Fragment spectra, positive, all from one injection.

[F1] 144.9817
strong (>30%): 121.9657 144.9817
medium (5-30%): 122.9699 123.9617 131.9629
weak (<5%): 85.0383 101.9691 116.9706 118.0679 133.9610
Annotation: Reads as inorganic or metal-containing ion. Observed at 763 s.

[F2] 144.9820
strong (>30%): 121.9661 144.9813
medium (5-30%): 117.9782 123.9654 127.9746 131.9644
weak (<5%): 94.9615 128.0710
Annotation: Reads as inorganic or metal-containing ion. Observed at 764 s.

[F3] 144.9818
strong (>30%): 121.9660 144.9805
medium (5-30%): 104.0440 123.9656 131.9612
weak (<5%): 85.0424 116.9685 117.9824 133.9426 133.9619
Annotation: Reads as inorganic or metal-containing ion. Observed at 765 s.

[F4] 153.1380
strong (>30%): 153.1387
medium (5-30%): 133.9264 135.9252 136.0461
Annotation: Tentative composition C9H17N2+. This scan alone may not settle the call. Observed at 773 s.

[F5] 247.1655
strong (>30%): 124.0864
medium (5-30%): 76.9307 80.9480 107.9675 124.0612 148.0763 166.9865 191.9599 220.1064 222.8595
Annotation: Composition C12H19N6+; not identified further. This scan alone may not settle the call. Observed at 775 s.
Peak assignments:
  124.0864: C6H10N3+ loss of C6H9N3

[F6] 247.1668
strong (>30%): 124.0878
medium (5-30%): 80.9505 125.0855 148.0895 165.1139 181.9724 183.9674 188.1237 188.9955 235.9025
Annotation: Tentative composition C12H19N6+. This scan alone may not settle the call. Observed at 783 s.

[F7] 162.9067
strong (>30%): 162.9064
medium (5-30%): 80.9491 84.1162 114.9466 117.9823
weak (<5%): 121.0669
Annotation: Reads as inorganic or metal-containing ion. Observed at 783 s.

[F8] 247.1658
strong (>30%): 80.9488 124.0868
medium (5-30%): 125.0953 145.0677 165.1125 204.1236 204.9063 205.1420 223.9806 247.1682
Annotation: Tentative composition C12H19N6+. This scan alone may not settle the call. Observed at 787 s.
Peak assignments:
  124.0868: C6H10N3+ loss of C6H9N3
  165.1125: C8H13N4+ loss of C4H6N2
  204.1236: C10H14N5+ loss of C2H5N
  247.1682: C12H19N6+ precursor

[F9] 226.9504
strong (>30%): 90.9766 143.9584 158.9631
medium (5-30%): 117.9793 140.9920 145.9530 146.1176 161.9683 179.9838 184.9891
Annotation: Reads as inorganic or metal-containing ion. This scan alone may not settle the call. Observed at 791 s.

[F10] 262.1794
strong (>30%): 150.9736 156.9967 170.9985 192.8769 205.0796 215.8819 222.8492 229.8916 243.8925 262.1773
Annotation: Tentative composition C16H24NO2+. Observed at 791 s.

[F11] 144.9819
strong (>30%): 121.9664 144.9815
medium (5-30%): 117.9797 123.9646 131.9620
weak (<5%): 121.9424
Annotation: Reads as inorganic or metal-containing ion. Observed at 795 s.

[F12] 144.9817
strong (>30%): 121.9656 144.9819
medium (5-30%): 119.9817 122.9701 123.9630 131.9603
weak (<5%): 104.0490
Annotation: Reads as inorganic or metal-containing ion. Observed at 796 s.

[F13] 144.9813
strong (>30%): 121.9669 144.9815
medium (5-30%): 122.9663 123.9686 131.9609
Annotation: Tentative composition C2H7ClO3P+. Some main peaks are unassigned, so the spectrum may be mixed. Observed at 799 s.

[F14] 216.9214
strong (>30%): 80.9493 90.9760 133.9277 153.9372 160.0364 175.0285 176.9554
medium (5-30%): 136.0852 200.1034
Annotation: Reads as inorganic or metal-containing ion. Observed at 804 s.

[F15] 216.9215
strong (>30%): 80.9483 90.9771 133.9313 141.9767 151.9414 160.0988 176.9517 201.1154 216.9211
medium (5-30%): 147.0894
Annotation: Reads as inorganic or metal-containing ion. Observed at 805 s.

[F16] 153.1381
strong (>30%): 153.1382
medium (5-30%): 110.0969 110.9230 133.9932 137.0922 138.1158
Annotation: Tentative composition C9H17N2+. Observed at 806 s.

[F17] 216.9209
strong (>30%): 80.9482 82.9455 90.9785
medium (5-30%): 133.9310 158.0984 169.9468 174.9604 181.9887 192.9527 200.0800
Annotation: Reads as inorganic or metal-containing ion. Observed at 807 s.

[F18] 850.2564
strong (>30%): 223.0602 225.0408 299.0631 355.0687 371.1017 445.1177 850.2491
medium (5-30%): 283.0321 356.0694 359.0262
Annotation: Tentative composition C42H44NO18+. Another ion of the same compound would help confirm this. Observed at 808 s.
Peak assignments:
  223.0602: C11H11O5+
  225.0408: C13H7NO3+•
  283.0321: C11H9NO8+•
  299.0631: C12H13NO8+•
  355.0687: C18H13NO7+•
  359.0262: C16H9NO9+•
  445.1177: C15H25O15+
  850.2491: C42H44NO18+ precursor

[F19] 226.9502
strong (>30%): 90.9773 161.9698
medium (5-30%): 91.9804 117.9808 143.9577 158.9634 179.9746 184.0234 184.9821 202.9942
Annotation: Reads as inorganic or metal-containing ion. Observed at 823 s.

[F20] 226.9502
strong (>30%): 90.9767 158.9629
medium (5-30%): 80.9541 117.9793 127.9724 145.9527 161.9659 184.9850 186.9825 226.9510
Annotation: Reads as inorganic or metal-containing ion. Observed at 825 s.

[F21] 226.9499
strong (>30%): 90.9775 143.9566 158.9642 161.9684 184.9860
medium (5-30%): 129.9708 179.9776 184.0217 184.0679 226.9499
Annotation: Reads as inorganic or metal-containing ion. Observed at 826 s.

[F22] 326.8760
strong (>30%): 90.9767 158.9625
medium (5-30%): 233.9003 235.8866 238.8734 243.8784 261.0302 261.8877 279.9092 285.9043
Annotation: Reads as inorganic or metal-containing ion. Observed at 826 s.

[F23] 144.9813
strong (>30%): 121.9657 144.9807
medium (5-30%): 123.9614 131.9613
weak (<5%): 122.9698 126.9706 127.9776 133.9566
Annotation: Reads as inorganic or metal-containing ion. Observed at 829 s.

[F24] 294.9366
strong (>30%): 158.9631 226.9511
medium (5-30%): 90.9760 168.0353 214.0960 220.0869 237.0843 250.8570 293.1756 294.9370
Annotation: Probably not a sample metabolite as such: salt cluster ion, C4H4O8Na5+. Observed at 829 s.

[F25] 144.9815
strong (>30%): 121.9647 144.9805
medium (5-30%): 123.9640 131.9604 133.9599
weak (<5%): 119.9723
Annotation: Reads as inorganic or metal-containing ion. Observed at 830 s.

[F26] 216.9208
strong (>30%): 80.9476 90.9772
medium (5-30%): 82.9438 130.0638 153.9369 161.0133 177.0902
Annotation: Probably not a sample metabolite as such: salt cluster ion, C2O2ClF3Na3+. Observed at 839 s.

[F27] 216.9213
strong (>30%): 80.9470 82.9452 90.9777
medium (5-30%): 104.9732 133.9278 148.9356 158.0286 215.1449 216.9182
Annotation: Probably not a sample metabolite as such: salt cluster ion, C2O2ClF3Na3+. Observed at 840 s.

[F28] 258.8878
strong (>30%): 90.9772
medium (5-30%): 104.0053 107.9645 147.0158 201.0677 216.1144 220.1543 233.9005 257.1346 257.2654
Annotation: Probably not a sample metabolite as such: salt cluster ion, CH5O4Cl2Na3K+. This scan alone may not settle the call. Observed at 849 s.

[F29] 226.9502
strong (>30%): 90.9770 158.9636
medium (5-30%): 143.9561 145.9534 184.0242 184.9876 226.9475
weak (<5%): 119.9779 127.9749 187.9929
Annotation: Reads as inorganic or metal-containing ion. Observed at 856 s.

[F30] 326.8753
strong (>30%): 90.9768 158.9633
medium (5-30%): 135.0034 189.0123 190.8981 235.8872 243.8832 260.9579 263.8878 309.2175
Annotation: Reads as inorganic or metal-containing ion. Observed at 856 s.

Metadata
Source: Mus musculus
MS platform: maXis
Preparation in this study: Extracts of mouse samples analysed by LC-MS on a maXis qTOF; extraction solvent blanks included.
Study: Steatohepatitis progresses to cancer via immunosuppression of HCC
